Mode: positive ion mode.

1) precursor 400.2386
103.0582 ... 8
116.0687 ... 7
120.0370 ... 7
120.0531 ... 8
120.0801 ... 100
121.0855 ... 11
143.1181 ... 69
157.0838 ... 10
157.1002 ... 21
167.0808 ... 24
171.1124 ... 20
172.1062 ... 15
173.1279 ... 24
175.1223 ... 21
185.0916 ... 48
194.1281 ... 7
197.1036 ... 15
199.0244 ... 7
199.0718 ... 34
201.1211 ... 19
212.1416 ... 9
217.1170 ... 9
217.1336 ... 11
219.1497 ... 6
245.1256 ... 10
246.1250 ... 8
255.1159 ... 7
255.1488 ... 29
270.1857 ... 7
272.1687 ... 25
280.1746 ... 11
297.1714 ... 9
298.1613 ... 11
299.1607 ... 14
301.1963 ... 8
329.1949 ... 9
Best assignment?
Low-mass fragments fit 157.1002 C12H13+, 143.1181 C7H15N2O+, 120.0801 C8H10N+. Observed at 3.4 min.

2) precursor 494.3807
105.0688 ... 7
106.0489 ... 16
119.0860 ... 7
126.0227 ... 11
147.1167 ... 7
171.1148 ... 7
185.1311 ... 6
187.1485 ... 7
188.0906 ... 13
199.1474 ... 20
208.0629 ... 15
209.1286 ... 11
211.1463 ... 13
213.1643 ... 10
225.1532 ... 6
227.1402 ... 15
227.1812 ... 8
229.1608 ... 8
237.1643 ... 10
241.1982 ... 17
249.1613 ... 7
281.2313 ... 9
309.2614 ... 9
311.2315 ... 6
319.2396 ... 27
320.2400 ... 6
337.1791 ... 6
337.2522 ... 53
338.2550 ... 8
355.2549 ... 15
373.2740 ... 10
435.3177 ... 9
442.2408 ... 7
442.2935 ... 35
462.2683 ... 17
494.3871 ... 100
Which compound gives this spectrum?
Low-mass fragments fit 147.1167 C11H15+, 119.0860 C9H11+, 106.0489 C3H8NO3+, 105.0688 C8H9+. Observed at 4.4 min.

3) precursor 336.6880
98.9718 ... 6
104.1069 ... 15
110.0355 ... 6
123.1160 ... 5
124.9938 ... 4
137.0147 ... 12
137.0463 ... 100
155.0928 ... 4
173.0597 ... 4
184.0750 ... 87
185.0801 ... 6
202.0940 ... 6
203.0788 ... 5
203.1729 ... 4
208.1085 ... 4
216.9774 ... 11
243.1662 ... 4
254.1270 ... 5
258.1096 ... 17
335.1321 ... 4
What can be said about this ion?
Low-mass fragments fit 123.1160 C9H15+, 104.1069 C5H14NO+. Observed at 4.5 min.

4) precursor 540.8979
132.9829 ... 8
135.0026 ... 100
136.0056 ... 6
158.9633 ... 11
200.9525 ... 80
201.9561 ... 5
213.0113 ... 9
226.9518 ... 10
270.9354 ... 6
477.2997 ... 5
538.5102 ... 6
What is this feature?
Reads as inorganic or metal-containing ion. (p = 0.80). Observed at 10.3 min.

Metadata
Source given for the study: animalia
Instrument: maXis
Preparation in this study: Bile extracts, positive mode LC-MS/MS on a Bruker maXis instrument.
Method: positive mode LC-MS/MS, maXis
Material: bile
Title: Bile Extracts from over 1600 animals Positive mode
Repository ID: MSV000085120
